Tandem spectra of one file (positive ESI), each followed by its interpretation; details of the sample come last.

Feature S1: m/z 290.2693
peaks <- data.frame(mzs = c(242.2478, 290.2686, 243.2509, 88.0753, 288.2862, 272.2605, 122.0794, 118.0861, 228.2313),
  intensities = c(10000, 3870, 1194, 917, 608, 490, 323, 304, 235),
  ann = c("C15H32NO+ (CH4O2 lost)", "C16H36NO3+ precursor", NA, "C4H10NO+", NA, NA, NA, NA, NA))
ID: Ion C16H36NO3+, likely [M+H]+ of C16H35NO3; structure open. (p = 0.81). Eluted at 320 s.
Candidates for C16H35NO3 [M+H]+, with the chance of each: 0.46 N,N-bis(2-hydroxyethyl)dodecan-1-amine oxide, CCCCCCCCCCCC[N+]([O-])(CCO)CCO | 0.54 not listed

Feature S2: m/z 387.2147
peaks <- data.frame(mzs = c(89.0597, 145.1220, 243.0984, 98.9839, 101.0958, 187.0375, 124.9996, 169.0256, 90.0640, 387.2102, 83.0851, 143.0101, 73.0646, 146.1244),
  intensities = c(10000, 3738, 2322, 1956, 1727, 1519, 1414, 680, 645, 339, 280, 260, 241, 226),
  ann = c("C4H9O2+", "C8H17O2+ (piece *CCOCCOCCCC)", "C8H20O6P+ (piece *OP(=O)(O)OCCOCCOCCCC)", "H4O4P+", "C6H13O+ (piece *CCOCCCC)", NA, "C2H6O4P+", "C4H10O5P+", NA, "C16H36O8P+ precursor", NA, NA, NA, NA))
ID: Likely bis[2-(2-butoxyethoxy)ethyl] hydrogen phosphate, CCCCOCCOCCOP(=O)(O)OCCOCCOCCCC (C16H35O8P, [M+H]+). (p = 0.70). Eluted at 267 s.
Candidates for C16H35O8P [M+H]+, with the chance of each: 0.70 bis[2-(2-butoxyethoxy)ethyl] hydrogen phosphate, CCCCOCCOCCOP(=O)(O)OCCOCCOCCCC | 0.30 not listed

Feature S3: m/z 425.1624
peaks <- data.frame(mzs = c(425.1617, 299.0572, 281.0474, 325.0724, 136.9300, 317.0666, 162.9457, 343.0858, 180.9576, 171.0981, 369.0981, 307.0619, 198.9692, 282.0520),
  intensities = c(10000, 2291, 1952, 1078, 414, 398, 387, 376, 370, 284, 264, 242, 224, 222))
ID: Likely metal adduct ion. (p = 0.51). Eluted at 268 s.

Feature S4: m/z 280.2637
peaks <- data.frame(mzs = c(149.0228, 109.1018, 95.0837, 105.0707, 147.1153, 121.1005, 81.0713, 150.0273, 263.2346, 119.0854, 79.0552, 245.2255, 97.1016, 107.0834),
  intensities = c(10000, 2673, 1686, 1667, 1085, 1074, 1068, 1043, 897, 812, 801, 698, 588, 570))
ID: Tentative composition C18H34NO+. The call may need more than this one scan. Some main peaks are unassigned, so the spectrum may be mixed. Eluted at 413 s.

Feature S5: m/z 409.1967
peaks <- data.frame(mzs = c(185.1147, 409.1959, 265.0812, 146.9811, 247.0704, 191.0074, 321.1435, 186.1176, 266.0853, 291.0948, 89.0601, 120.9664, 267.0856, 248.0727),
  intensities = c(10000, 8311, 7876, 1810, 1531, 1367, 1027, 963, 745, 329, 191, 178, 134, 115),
  ann = c("C8H18NaO3+", "C16H35NaO8P+ precursor", "C8H19NaO6P+ (C8H16O2 lost)", "C2H5NaO4P+", "C8H17NaO5P+ (C8H18O3 lost)", "C4H9NaO5P+", "C12H27NaO6P+ (C4H8O2 lost)", NA, NA, NA, NA, NA, NA, NA))
ID: [M+Na]+ of C16H35O8P; best candidate, uncertain: bis[2-(2-butoxyethoxy)ethyl] hydrogen phosphate, CCCCOCCOCCOP(=O)(O)OCCOCCOCCCC. (p = 0.69). Eluted at 267 s.
Candidates for C16H35O8P [M+Na]+, with the chance of each: 0.69 bis[2-(2-butoxyethoxy)ethyl] hydrogen phosphate, CCCCOCCOCCOP(=O)(O)OCCOCCOCCCC | 0.31 not listed

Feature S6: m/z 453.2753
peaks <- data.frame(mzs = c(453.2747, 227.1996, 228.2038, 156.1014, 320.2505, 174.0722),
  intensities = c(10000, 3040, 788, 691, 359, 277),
  ann = c("C27H37N2O4+ precursor", "C14H27O2+", NA, "C8H14NO2+", "C24H32+•", NA))
ID: [M+H]+ of C27H36N2O4; best candidate, uncertain: Repaglinide, CCOc1cc(CC(=O)NC(CC(C)C)c2ccccc2N2CCCCC2)ccc1C(=O)O. (p = 0.55). Eluted at 415 s.
Candidates for C27H36N2O4 [M+H]+, with the chance of each: 0.55 Repaglinide, CCOc1cc(CC(=O)NC(CC(C)C)c2ccccc2N2CCCCC2)ccc1C(=O)O | 0.45 not listed

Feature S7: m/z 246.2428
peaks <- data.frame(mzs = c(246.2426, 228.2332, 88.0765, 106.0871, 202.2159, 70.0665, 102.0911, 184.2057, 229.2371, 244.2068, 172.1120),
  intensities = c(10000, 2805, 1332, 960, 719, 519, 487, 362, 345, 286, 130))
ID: Ion formula C14H32NO2+; adduct and structure open. A better scan would help confirm this. Eluted at 275 s.

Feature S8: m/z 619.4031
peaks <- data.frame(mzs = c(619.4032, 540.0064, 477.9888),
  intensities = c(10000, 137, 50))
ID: Tentative composition C30H60NaO11+. A better scan would help confirm this. Eluted at 417 s.

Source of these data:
Source given for the study: Marine Sediment
Mass spectrometer: impact
Sample: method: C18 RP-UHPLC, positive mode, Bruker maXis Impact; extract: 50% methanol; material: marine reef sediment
Dataset: SEED Sediment Samples Dec 2018
